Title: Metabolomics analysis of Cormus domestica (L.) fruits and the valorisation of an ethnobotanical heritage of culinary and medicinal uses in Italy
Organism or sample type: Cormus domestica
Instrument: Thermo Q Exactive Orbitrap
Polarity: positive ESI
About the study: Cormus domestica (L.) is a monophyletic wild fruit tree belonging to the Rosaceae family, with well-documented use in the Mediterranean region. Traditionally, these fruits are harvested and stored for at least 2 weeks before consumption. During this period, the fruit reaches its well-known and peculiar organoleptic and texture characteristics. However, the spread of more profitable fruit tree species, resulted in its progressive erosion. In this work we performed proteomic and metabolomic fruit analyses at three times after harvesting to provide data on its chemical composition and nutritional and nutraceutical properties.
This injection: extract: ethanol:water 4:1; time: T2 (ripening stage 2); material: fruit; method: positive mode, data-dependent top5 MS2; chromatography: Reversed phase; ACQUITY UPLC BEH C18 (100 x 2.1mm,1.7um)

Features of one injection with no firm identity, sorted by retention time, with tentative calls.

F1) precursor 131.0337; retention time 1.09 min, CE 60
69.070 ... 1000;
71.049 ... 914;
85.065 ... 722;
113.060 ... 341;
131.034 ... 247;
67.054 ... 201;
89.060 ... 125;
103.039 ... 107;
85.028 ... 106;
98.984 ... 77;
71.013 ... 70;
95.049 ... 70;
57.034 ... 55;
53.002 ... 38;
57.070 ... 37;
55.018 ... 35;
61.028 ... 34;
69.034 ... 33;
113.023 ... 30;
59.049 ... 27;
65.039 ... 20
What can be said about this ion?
C5H7O4+; most likely C5H6O4 as [M+H]+. No structure assigned. Much of the strong signal is not assigned to this ion. The spectrum may be mixed.

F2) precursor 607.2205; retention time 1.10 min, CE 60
315.106 ... 1000 <C12H20NaO8+>
Identity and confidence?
Tentative composition C24H40NaO16+. This scan alone may not settle the call. Confidence 0.81.

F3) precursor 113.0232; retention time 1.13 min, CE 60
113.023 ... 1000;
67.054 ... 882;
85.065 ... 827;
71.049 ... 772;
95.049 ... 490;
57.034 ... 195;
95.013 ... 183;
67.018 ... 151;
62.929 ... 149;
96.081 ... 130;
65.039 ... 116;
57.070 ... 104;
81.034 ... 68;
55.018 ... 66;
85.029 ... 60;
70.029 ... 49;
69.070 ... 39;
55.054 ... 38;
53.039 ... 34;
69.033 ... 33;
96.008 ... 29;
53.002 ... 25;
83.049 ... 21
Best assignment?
C5H5O3+; most likely C5H4O3 as [M+H]+. No structure assigned. Much of the strong signal is not assigned to this ion. The spectrum may be mixed.

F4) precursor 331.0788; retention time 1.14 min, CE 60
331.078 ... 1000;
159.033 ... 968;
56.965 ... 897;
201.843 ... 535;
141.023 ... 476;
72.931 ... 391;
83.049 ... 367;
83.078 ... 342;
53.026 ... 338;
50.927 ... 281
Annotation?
The ion is C12H20KO8+. Another ion of the same compound would help confirm this. Much of the strong signal is not assigned to this ion.

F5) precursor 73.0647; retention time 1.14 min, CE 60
55.054 ... 1000 <C4H7+>;
73.065 ... 796 <C4H9O+ precursor>;
58.041 ... 132;
53.039 ... 53;
55.018 ... 29
What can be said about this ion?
C4H9O+; most likely C4H8O as [M+H]+. No structure assigned. Class: Organooxygen compounds. Confidence 0.95.
Possible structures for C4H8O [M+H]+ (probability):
- 29% Butanone, CCC(C)=O
- 11% 2-methylpropanal, CC(C)C=O
- 60% not listed

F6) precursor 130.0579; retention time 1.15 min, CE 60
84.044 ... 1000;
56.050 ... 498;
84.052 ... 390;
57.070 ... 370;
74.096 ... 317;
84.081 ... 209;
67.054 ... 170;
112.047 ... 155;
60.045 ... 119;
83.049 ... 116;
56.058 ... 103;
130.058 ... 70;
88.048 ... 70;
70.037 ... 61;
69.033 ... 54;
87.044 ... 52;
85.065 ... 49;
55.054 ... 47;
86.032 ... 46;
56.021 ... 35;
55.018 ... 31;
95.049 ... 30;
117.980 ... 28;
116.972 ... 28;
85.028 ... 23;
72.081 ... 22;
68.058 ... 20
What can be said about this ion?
Mass differences fit CH2O2 to 84.052. Small ions: 84.081 C5H10N+, 67.054 C5H7+, 60.045 C2H6NO+, 57.070 C4H9+, 56.050 C3H6N+. The spectrum may be mixed.

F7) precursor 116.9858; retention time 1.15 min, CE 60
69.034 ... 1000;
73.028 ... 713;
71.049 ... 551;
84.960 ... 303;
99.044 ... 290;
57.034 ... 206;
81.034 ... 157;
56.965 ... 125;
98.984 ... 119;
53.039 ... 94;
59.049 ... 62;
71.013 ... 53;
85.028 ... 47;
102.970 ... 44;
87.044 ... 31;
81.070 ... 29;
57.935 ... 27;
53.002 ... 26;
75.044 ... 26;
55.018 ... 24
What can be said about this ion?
Reads as inorganic or metal-containing ion. This scan alone may not settle the call. Confidence 0.78. The spectrum may be mixed.

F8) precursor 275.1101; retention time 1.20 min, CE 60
275.111 ... 1000 <C10H20NaO7+ precursor>;
185.042 ... 17 <C6H10NaO5+>;
113.057 ... 6 <C4H10NaO2+>
Annotation?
Tentative composition C10H20NaO7+. This scan alone may not settle the call. Confidence 0.81.

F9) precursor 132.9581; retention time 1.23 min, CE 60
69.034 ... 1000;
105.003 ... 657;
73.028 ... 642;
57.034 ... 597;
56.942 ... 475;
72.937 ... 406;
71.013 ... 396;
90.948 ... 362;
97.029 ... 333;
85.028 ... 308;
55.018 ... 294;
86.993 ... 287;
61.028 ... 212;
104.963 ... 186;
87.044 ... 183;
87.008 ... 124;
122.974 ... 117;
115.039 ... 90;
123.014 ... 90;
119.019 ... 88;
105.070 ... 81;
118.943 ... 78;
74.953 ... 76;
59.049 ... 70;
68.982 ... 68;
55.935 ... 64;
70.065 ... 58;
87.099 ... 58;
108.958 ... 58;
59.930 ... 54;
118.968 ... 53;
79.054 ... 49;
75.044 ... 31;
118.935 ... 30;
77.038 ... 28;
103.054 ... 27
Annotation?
Reads as iron adduct ion (FeC2H5O3+). This scan alone may not settle the call. Confidence 0.95. The spectrum may be mixed.

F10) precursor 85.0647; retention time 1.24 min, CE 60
57.034 ... 1000 <C3H5O+>;
55.018 ... 496 <C3H3O+>;
85.065 ... 284 <C5H9O+ precursor>;
56.965 ... 105;
67.054 ... 25
Annotation?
C5H9O+; most likely C5H8O as [M+H]+. No structure assigned. Confidence 0.79. The spectrum may be mixed.

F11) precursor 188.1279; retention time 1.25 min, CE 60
142.123 ... 1000 <C8H16NO+>;
74.060 ... 351 <C3H8NO+>;
69.070 ... 298 <C5H9+>;
70.065 ... 212 <C4H8N+>;
86.060 ... 104 <C4H8NO+>;
124.112 ... 68 <C8H14N+>;
56.050 ... 68 <C3H6N+>;
85.089 ... 58;
84.081 ... 50 <C5H10N+>;
122.097 ... 50 <C8H12N+>;
188.128 ... 40 <C9H18NO3+ precursor>;
58.065 ... 38;
82.065 ... 37;
100.076 ... 30;
145.998 ... 29;
72.081 ... 28;
57.034 ... 26;
68.050 ... 25;
94.065 ... 24;
84.045 ... 23;
108.081 ... 23;
72.045 ... 22;
170.024 ... 22;
67.054 ... 20
Annotation?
Likely 4-methyl-2-(2-oxopropylamino)pentanoic acid, CC(=O)CNC(CC(C)C)C(=O)O or a close isomer (C9H17NO3, [M+H]+). Class: Carboxylic acids and derivatives. Confidence 0.74.
Possible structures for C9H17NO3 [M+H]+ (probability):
- 74% 4-methyl-2-(2-oxopropylamino)pentanoic acid, CC(=O)CNC(CC(C)C)C(=O)O
- 6% CC(C)CC(NC(C)C=O)C(=O)O
- 20% not listed

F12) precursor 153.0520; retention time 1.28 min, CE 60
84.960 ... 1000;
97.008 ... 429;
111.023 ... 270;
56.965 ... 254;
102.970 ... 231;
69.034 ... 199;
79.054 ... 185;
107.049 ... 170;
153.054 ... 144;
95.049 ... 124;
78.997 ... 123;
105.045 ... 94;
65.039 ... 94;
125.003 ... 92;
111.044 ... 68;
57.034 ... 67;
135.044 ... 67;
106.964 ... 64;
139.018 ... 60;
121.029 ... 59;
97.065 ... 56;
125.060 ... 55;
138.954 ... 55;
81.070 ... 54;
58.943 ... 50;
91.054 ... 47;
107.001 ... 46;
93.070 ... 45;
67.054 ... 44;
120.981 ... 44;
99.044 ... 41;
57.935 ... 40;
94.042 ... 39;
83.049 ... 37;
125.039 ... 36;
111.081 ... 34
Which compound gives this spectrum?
The ion is C6H10NaO3+. Another ion of the same compound would help confirm this. Much of the strong signal is not assigned to this ion.

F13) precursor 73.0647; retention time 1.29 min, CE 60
55.054 ... 1000 <C4H7+>;
73.065 ... 717 <C4H9O+ precursor>;
55.018 ... 98;
58.042 ... 96;
53.039 ... 57
What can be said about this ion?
C4H9O+; most likely C4H8O as [M+H]+. No structure assigned. Class: Organooxygen compounds. Confidence 0.95.
Possible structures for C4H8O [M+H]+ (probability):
- 29% Butanone, CCC(C)=O
- 11% 2-methylpropanal, CC(C)C=O
- 60% not listed

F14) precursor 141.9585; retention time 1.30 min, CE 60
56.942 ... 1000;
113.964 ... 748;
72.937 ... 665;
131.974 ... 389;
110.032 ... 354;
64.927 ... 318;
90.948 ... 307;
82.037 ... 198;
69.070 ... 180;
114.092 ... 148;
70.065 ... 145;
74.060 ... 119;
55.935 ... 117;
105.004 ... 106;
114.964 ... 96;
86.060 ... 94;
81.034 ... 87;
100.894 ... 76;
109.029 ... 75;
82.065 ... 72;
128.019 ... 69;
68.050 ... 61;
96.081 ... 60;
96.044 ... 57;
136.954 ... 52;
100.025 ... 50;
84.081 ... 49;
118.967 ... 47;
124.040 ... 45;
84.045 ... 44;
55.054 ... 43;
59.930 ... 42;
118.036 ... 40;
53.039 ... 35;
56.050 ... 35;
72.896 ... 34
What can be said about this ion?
Reads as inorganic or metal-containing ion. Confidence 0.80.

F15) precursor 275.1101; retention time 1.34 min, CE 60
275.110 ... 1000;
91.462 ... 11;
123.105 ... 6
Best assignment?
Tentative composition C10H20NaO7+. This scan alone may not settle the call.

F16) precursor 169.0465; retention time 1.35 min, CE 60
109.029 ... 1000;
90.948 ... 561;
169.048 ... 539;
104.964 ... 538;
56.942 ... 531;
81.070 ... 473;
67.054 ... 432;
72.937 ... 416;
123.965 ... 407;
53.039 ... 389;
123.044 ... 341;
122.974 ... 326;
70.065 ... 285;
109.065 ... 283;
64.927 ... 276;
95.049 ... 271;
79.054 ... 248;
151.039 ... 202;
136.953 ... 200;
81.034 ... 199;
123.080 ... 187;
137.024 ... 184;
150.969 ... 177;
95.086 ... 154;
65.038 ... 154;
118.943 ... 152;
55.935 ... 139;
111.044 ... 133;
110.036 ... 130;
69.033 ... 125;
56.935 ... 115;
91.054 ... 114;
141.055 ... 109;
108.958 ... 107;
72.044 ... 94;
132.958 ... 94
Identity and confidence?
Small ions: 69.033 C4H5O+, 67.054 C5H7+, 53.039 C4H5+.
